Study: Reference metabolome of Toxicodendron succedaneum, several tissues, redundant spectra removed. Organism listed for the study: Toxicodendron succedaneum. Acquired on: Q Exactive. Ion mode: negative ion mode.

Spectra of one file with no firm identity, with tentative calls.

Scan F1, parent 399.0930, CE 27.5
71.0138=22.2 <C3H3O2->
85.0295=92.0 <C4H5O2->
111.0089=36.4 <C5H3O3->
117.0346=20.2 <C8H5O->
119.0503=49.3 <C8H7O->
129.0195=33.0 <C5H5O4->
145.0295=79.7 <C9H5O2->
163.0401=66.8 <C9H7O3->
205.0354=33.9 <C7H9O7->
223.0458=100.0 <C7H11O8->
Assignment: Tentatively COc1cc(C=CC(=O)OC(C(=O)O)C(O)C(OC)C(O)C(=O)O)ccc1O or a related isomer (C17H20O11, [M-H]-). Estimated probability 0.52.
Chance of each structure for C17H20O11 [M-H]-: COc1cc(C=CC(=O)OC(C(=O)O)C(O)C(OC)C(O)C(=O)O)ccc1O: 0.22; other: 0.78

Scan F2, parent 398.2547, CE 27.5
59.0139=16.8 <C2H3O2->
61.9883=100.0
96.9601=28.9
157.1897=8.1
165.1386=7.8
355.2648=22.1
Assignment: Tentative composition C21H36NO6-. Estimated probability 0.84.

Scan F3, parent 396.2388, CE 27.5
59.0138=12.6 <C2H3O2->
61.9883=100.0
68.9955=11.8
71.0138=24.5 <C3H3O2->
101.0246=13.3 <C4H5O3->
113.0242=9.0 <C5H5O3->
142.8616=9.8
311.1694=28.6
353.2489=27.7
358.2470=34.9
Assignment: Tentative composition C21H34NO6-. Estimated probability 0.83.

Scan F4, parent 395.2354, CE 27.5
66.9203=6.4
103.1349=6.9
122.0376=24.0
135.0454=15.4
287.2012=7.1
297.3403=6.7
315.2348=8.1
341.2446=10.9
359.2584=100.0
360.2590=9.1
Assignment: Ion C23H36ClO3-, likely [M+Cl]- of C23H36O3; structure open.

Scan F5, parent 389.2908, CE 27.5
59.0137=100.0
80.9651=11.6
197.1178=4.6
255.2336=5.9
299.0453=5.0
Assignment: Candidate ion formulas, none certain: C21H41O6- 0.73. The first would be C21H42O6 as [M-H]-. Assuming C21H41O6-: peaks explained: 255.2336 C16H31O2-, 197.1178 C11H17O3-, 59.0137 C2H3O2-.

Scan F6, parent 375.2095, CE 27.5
108.9546=6.8
122.0374=25.2 <C7H6O2-•>
135.0454=20.3 <C8H7O2->
136.0167=7.2
339.2328=100.0 <C23H31O2- (HCl lost)>
340.2359=24.2
Assignment: Ion C23H32ClO2-, likely [M+Cl]- of C23H32O2; structure open. Estimated probability 0.71.
Chance of each structure for C23H32O2 [M+Cl]-: 3-(11-phenylundecyl)benzene-1,2-diol, Oc1cccc(CCCCCCCCCCCc2ccccc2)c1O (in silico): 0.10; 3-[10-(2-methylphenyl)decyl]benzene-1,2-diol, Cc1ccccc1CCCCCCCCCCc1cccc(O)c1O: 0.03; other: 0.87

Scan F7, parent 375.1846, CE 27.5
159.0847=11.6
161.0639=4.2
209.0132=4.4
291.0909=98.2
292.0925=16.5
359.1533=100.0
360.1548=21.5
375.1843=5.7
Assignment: Candidate ion formulas, none certain: C20H28N2O3P- 0.51; C21H28ClN2O2- 0.12. The first would be C20H29N2O3P as [M-H]-. Assuming C20H28N2O3P-: main product ions: 359.1533 C19H24N2O3P-, 291.0909 C14H16N2O3P-, 209.0132 C8H6N2O3P-.

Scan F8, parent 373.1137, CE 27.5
59.0138=4.5 <C2H3O2->
71.0138=5.1 <C3H3O2->
123.0089=15.3
125.0246=12.7 <C6H5O3->
139.0037=6.2
140.0117=4.5 <C6H4O4-•>
151.0036=14.1
168.0064=5.5 <C7H4O5-•>
169.0142=14.4 <C7H5O5->
373.1137=100.0 <precursor>
Assignment: Tentatively CC(C)OC1OC(COC(=O)c2cc(O)c(O)c(O)c2)C(O)C(O)C1O or a related isomer (C16H22O10, [M-H]-). Estimated probability 0.51.
Chance of each structure for C16H22O10 [M-H]-: CC(C)OC1OC(COC(=O)c2cc(O)c(O)c(O)c2)C(O)C(O)C1O: 0.15; CCCOC1OC(COC(=O)c2cc(O)c(O)c(O)c2)C(O)C(O)C1O (in silico): 0.04; other: 0.81

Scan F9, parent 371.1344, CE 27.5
108.0218=12.6 <C6H4O2-•>
122.0374=4.6
164.0842=7.9
165.0920=43.2 <C10H13O2->
191.0713=22.1 <C11H11O3->
209.0818=100.0 <C11H13O4->
210.0853=7.4
371.1347=13.5 <precursor>
Assignment: Tentatively 1-[(3-methylbutanoyl)phloroglucinyl]-glucopyranoside, CC(C)CC(=O)c1c(O)cc(O)cc1OC1OC(CO)C(O)C(O)C1O or a related isomer (C17H24O9, [M-H]-). Class: Organooxygen compounds. Estimated probability 0.51.
Chance of each structure for C17H24O9 [M-H]-: 1-[(pentanoyl)-phloroglucinyl]-glucopyranoside, CCCCC(=O)c1c(O)cc(O)cc1OC1OC(CO)C(O)C(O)C1O: 0.06; 1-[(3-methylbutanoyl)phloroglucinyl]-glucopyranoside, CC(C)CC(=O)c1c(O)cc(O)cc1OC1OC(CO)C(O)C(O)C1O: 0.04; other: 0.90

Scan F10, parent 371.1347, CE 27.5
123.0816=19.3 <C8H11O->
147.0817=6.3 <C10H11O->
151.0400=6.1 <C8H7O3->
165.0921=9.9 <C10H13O2->
191.0715=17.2 <C11H11O3->
209.0820=100.0 <C11H13O4->
210.0855=7.1
371.1342=11.6 <precursor>
Assignment: Tentatively 1-[(3-methylbutanoyl)phloroglucinyl]-glucopyranoside, CC(C)CC(=O)c1c(O)cc(O)cc1OC1OC(CO)C(O)C(O)C1O or a related isomer (C17H24O9, [M-H]-). Estimated probability 0.51.
Chance of each structure for C17H24O9 [M-H]-: 1-[(pentanoyl)-phloroglucinyl]-glucopyranoside, CCCCC(=O)c1c(O)cc(O)cc1OC1OC(CO)C(O)C(O)C1O: 0.06; 1-[(3-methylbutanoyl)phloroglucinyl]-glucopyranoside, CC(C)CC(=O)c1c(O)cc(O)cc1OC1OC(CO)C(O)C(O)C1O: 0.04; other: 0.90

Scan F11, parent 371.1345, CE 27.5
122.0375=12.4 <C7H6O2-•>
135.0453=8.2 <C8H7O2->
165.0922=43.2 <C10H13O2->
191.0714=51.3 <C11H11O3->
209.0819=100.0 <C11H13O4->
210.0853=7.1
371.1343=7.1 <precursor>
Assignment: Tentatively 1-[(3-methylbutanoyl)phloroglucinyl]-glucopyranoside, CC(C)CC(=O)c1c(O)cc(O)cc1OC1OC(CO)C(O)C(O)C1O or a related isomer (C17H24O9, [M-H]-). Class: Organooxygen compounds. Estimated probability 0.50.
Chance of each structure for C17H24O9 [M-H]-: 1-[(pentanoyl)-phloroglucinyl]-glucopyranoside, CCCCC(=O)c1c(O)cc(O)cc1OC1OC(CO)C(O)C(O)C1O: 0.06; 1-[(3-methylbutanoyl)phloroglucinyl]-glucopyranoside, CC(C)CC(=O)c1c(O)cc(O)cc1OC1OC(CO)C(O)C(O)C1O: 0.04; other: 0.90

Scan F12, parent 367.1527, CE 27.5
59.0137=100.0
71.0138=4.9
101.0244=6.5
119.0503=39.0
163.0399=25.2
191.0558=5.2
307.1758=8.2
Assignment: Candidate ion formulas, none certain: C15H28O8P- 0.89. The first would be C15H29O8P as [M-H]-. Assuming C15H28O8P-: fragments: 163.0399 C9H7O3-, 119.0503 C8H7O-, 101.0244 C4H5O3-, 71.0138 C3H3O2-, 59.0137 C2H3O2-.

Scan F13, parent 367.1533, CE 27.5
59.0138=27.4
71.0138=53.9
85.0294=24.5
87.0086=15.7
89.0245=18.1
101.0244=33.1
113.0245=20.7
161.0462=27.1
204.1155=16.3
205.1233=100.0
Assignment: By mass alone: 161.0462 C6H9O5-, 113.0245 C5H5O3-, 101.0244 C4H5O3-, 89.0245 C3H5O3-, 87.0086 C3H3O3-, 85.0294 C4H5O2-, 71.0138 C3H3O2-, 59.0138 C2H3O2-. Often a marker: 161.0462 (hexose fragment), 113.0245 (hexuronic acid or hexose fragment), 89.0245 (lactate); isomers are possible.

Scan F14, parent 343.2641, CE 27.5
122.0375=23.0 <C7H6O2-•>
124.0169=1.4
135.0453=12.9 <C8H7O2->
136.0168=5.2
149.0607=2.5 <C9H9O2->
191.1080=1.1 <C12H15O2->
343.2642=100.0 <precursor>
Assignment: Ion C23H35O2-, likely [M-H]- of C23H36O2; structure open. Estimated probability 1.00.
Chance of each structure for C23H36O2 [M-H]-: 3-[(10Z,13E)-heptadeca-10,13-dienyl]benzene-1,2-diol, CCCC=CCC=CCCCCCCCCCc1cccc(O)c1O: 0.30; 4-[(10Z,13Z)-heptadeca-10,13-dienyl]benzene-1,2-diol, CCCC=CCC=CCCCCCCCCCc1ccc(O)c(O)c1: 0.14; other: 0.56

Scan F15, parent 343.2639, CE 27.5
122.0374=24.1 <C7H6O2-•>
124.0165=1.9
135.0452=11.0 <C8H7O2->
136.0165=4.9
149.0610=1.8 <C9H9O2->
177.0920=1.7 <C11H13O2->
191.1073=1.3 <C12H15O2->
205.1233=1.6 <C13H17O2->
219.1388=1.3 <C14H19O2->
343.2640=100.0 <precursor>
Assignment: Ion C23H35O2-, likely [M-H]- of C23H36O2; structure open. Estimated probability 1.00.
Chance of each structure for C23H36O2 [M-H]-: 3-[(10Z,13E)-heptadeca-10,13-dienyl]benzene-1,2-diol, CCCC=CCC=CCCCCCCCCCc1cccc(O)c1O: 0.30; 4-[(10Z,13Z)-heptadeca-10,13-dienyl]benzene-1,2-diol, CCCC=CCC=CCCCCCCCCCc1ccc(O)c(O)c1: 0.14; other: 0.56

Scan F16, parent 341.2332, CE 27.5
59.0137=4.8 <C2H3O2->
71.0137=2.5 <C3H3O2->
89.0244=3.1 <C3H5O3->
97.0658=14.3 <C6H9O->
171.1026=7.5 <C9H15O3->
193.1232=18.9 <C12H17O2->
211.1336=3.0 <C12H19O3->
225.1495=26.9 <C13H21O3->
243.1599=9.9 <C13H23O4- (C6H10O lost)>
341.2331=100.0 <precursor>
Assignment: Tentatively the lipid FA 18:2;O3 methyl ester (C19H34O5, [M-H]-). Estimated probability 0.57.

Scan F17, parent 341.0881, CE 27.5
59.0139=13.8 <C2H3O2->
71.0139=9.4 <C3H3O2->
89.0245=10.6 <C3H5O3->
101.0245=4.4 <C4H5O3->
135.0454=91.2 <C8H7O2->
179.0351=100.0 <C9H7O4->
180.0389=4.6
Assignment: Likely Caffeic acid 3-glucoside, O=C(O)C=Cc1ccc(O)c(OC2OC(CO)C(O)C(O)C2O)c1 or a close isomer (C15H18O9, [M-H]-). Class: Organooxygen compounds. Estimated probability 0.87.
Chance of each structure for C15H18O9 [M-H]-: Glucocaffeic acid, O=C(O)C=Cc1ccc(OC2OC(CO)C(O)C(O)C2O)c(O)c1: 0.10; Caffeic acid hexoside, O=C(C=Cc1ccc(O)c(O)c1)OC1OC(CO)C(O)C(O)C1O: 0.10; Caffeic acid 3-glucoside, O=C(O)C=Cc1ccc(O)c(OC2OC(CO)C(O)C(O)C2O)c1: 0.06; other: 0.74

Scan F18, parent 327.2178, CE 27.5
59.0139=6.5 <C2H3O2->
111.0817=9.0 <C7H11O->
169.1235=6.2 <C10H17O2->
171.1025=4.5 <C9H15O3->
197.1184=43.8 <C11H17O3->
199.1339=7.0 <C11H19O3->
211.1341=6.7 <C12H19O3->
291.1973=2.9 <C18H27O3- (2 H2O lost)>
309.2061=2.8
327.2177=100.0 <precursor>
Assignment: Ion C18H31O5-, likely [M-H]- of C18H32O5; structure open. Estimated probability 0.99.

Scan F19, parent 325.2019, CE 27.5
59.0139=22.5 <C2H3O2->
111.0816=61.0 <C7H11O->
171.1028=60.9 <C9H15O3->
185.1182=55.0 <C10H17O3->
197.1184=36.3 <C11H17O3->
199.1336=24.4 <C11H19O3->
201.1131=84.3 <C10H17O4->
213.1127=23.4 <C11H17O4->
227.1288=100.0 <C12H19O4- (C6H10O lost)>
325.2023=81.2 <precursor>
Assignment: Tentatively the lipid FA 18:3;O3 (C18H30O5, [M-H]-). Estimated probability 0.61.

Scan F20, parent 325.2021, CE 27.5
59.0138=18.2 <C2H3O2->
71.0502=9.6 <C4H7O->
97.0295=6.9 <C5H5O2->
109.0658=28.7 <C7H9O->
169.1233=6.6 <C10H17O2->
197.1183=48.1 <C11H17O3->
211.1341=32.3 <C12H19O3->
237.1499=15.6 <C14H21O3- (C4H8O2 lost)>
289.1795=10.4
325.2020=100.0 <precursor>
Assignment: Tentatively the lipid FA 18:3;O3 (C18H30O5, [M-H]-). Estimated probability 0.67.

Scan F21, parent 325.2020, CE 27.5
57.0345=10.8 <C3H5O->
59.0137=14.1 <C2H3O2->
71.0501=14.6 <C4H7O->
83.0502=9.3 <C5H7O->
97.0295=10.9 <C5H5O2->
109.0659=47.1 <C7H9O->
169.1236=15.4 <C10H17O2->
197.1182=85.9 <C11H17O3->
211.1339=49.8 <C12H19O3->
325.2020=100.0 <precursor>
Assignment: Tentatively the lipid FA 18:3;O3 (C18H30O5, [M-H]-). Estimated probability 0.67.

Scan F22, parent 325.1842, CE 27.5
183.0121=50.1 <C8H7O3S->
184.0184=4.2
197.0277=2.6 <C9H9O3S->
325.1841=100.0 <precursor>
Assignment: Tentatively 4-dodecan-6-ylbenzenesulfonic acid, CCCCCCC(CCCCC)c1ccc(S(=O)(=O)O)cc1 or a related isomer (C18H30O3S, [M-H]-). Estimated probability 0.52.
Chance of each structure for C18H30O3S [M-H]-: 4-dodecan-3-ylbenzenesulfonic acid, CCCCCCCCCC(CC)c1ccc(S(=O)(=O)O)cc1: 0.30; 4-dodecan-2-ylbenzenesulfonic acid, CCCCCCCCCCC(C)c1ccc(S(=O)(=O)O)cc1: 0.09; 4-dodecan-6-ylbenzenesulfonic acid, CCCCCCC(CCCCC)c1ccc(S(=O)(=O)O)cc1: 0.03; 4-(4,6,8-trimethylnonan-3-yl)benzenesulfonic acid, CCC(c1ccc(S(=O)(=O)O)cc1)C(C)CC(C)CC(C)C: 0.03; other: 0.55

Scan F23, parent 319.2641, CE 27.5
122.0374=36.1 <C7H6O2-•>
135.0452=1.7 <C8H7O2->
136.0166=4.3
319.2640=100.0 <precursor>
Assignment: Ion C21H35O2-, likely [M-H]- of C21H36O2; structure open. Class: Phenols. Estimated probability 0.83.
Chance of each structure for C21H36O2 [M-H]-: 3-Pentadecylcatechol, CCCCCCCCCCCCCCCc1cccc(O)c1O: 0.19; other: 0.81

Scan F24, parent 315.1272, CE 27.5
96.9601=100.0 <HO4S->
315.1270=86.4 <precursor>
Assignment: Ion C15H23O5S-, likely [M-H]- of C15H24O5S; structure open. Estimated probability 0.84.

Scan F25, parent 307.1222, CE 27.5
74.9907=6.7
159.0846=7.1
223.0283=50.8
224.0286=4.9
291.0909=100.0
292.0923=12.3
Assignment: Candidate ion formulas, none certain: C13H23O6S- 0.73; C16H20ClN2O2- 0.26. The first would be C13H24O6S as [M-H]-. Assuming C13H23O6S-: peaks explained: 291.0909 C12H19O6S-, 223.0283 C7H11O6S-, 159.0846 C8H15OS-, 74.9907 C2H3OS-.

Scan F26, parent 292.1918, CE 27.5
156.1394=100.0 <C9H18NO- from *NC(=O)CCCCCCCC>
157.1430=4.3
200.1294=4.9 <C10H18NO3- (C7H8 lost)>
220.1474=4.0
221.1546=7.8 <C14H21O2- (C3H5NO lost)>
236.1061=5.2
Assignment: [M-H]- of C17H27NO3, probably Nonivamide, CCCCCCCCC(=O)NCc1ccc(O)c(OC)c1. Estimated probability 0.74.
Chance of each structure for C17H27NO3 [M-H]-: Nonivamide, CCCCCCCCC(=O)NCc1ccc(O)c(OC)c1: 0.74; Nordihydrocapsaicin, COc1cc(CNC(=O)CCCCCC(C)C)ccc1O: 0.16; other: 0.10

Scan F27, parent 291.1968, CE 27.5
69.9791=2.3
97.0658=1.8 <C6H9O->
121.1024=13.0 <C9H13->
125.0973=7.0 <C8H13O->
185.1183=13.7 <C10H17O3->
197.1185=3.2 <C11H17O3- (C7H10 lost)>
209.1188=1.9 <C12H17O3- (C6H10 lost)>
247.0246=3.0
273.1865=2.4 <C18H25O2- (H2O lost)>
291.1967=100.0 <precursor>
Assignment: Probably FA 18:4;O, C18H28O3, as [M-H]-. Estimated probability 0.80.

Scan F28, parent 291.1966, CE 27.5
57.0344=2.2 <C3H5O->
59.0138=2.4 <C2H3O2->
71.0501=1.8 <C4H7O->
111.0816=13.9 <C7H11O->
177.1281=2.9 <C12H17O->
195.1391=8.0 <C12H19O2- (C6H8O lost)>
247.0248=2.5
247.2068=2.7 <C17H27O- (CO2 lost)>
273.1848=2.2
291.1965=100.0 <precursor>
Assignment: Ion C18H27O3-, likely [M-H]- of C18H28O3; structure open. Estimated probability 0.99.

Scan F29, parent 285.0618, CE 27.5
108.0218=100.0 <C6H4O2-•>
109.0300=14.6 <C6H5O2->
152.0116=63.7 <C7H4O4-•>
153.0196=30.4 <C7H5O4->
285.0617=57.1 <precursor>
Assignment: Tentatively O=C(O)c1cc(OC2OCC(O)C(O)C2O)ccc1O or a related isomer (C12H14O8, [M-H]-). Class: Organooxygen compounds. Estimated probability 0.53.
Chance of each structure for C12H14O8 [M-H]-: O=C(O)c1cc(OC2OCC(O)C(O)C2O)ccc1O: 0.41; 2,3-dihydroxybenzoic acid, O=C(O)c1cccc(OC2OCC(O)C(O)C2O)c1O: 0.04; other: 0.55

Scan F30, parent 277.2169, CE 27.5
59.0138=7.7 <C2H3O2->
71.0137=0.9 <C3H3O2->
89.0032=1.1
121.0292=0.8 <C7H5O2->
160.9880=1.0
205.1592=1.3 <C14H21O- (C4H8O lost)>
233.0079=0.7
233.1907=0.9 <C16H25O- (C2H4O lost)>
249.0397=0.9
277.2168=100.0 <precursor>
Assignment: Ion C18H29O2-, likely [M-H]- of C18H30O2; structure open. Class: Fatty Acyls. Estimated probability 0.98.

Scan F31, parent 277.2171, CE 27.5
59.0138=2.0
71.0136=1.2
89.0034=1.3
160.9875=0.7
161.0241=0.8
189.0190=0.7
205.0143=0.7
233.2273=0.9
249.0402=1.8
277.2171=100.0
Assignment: Tentatively the lipid FA 18:3 (C18H30O2, [M-H]-).

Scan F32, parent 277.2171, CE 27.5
59.0138=2.3 <C2H3O2->
259.2057=0.5
277.2171=100.0 <precursor>
Assignment: Tentatively the lipid FA 18:3 (C18H30O2, [M-H]-). Estimated probability 0.59.

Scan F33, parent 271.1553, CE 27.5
59.0138=24.7 <C2H3O2->
97.0660=14.3 <C6H9O->
111.0817=49.4 <C7H11O->
113.0610=14.1 <C6H9O2->
135.0816=7.9 <C9H11O->
139.0766=13.6 <C8H11O2->
141.0559=15.8 <C7H9O3->
143.0713=7.5 <C7H11O3->
155.0716=17.6 <C8H11O3->
271.1552=100.0 <precursor>
Assignment: Tentatively the lipid FA 14:2;O3 (C14H24O5, [M-H]-). Estimated probability 0.53.

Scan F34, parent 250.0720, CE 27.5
71.0138=5.9 <C3H3O2->
88.0404=87.7 <C3H6NO2->
114.0197=5.0 <C4H4NO3->
115.0037=14.3 <C4H3O4- from *C(CC(=O)O)C(=O)O>
132.0303=100.0 <C4H6NO4- from *NC(CC(=O)O)C(=O)O>
135.0452=4.5 <C8H7O2->
250.0719=16.8 <precursor>
Assignment: [M-H]- of C12H13NO5, probably Phenylacetylaspartic acid, O=C(O)CC(NC(=O)Cc1ccccc1)C(=O)O. Estimated probability 0.85.
Chance of each structure for C12H13NO5 [M-H]-: Phenylacetylaspartic acid, O=C(O)CC(NC(=O)Cc1ccccc1)C(=O)O: 0.85; other: 0.15
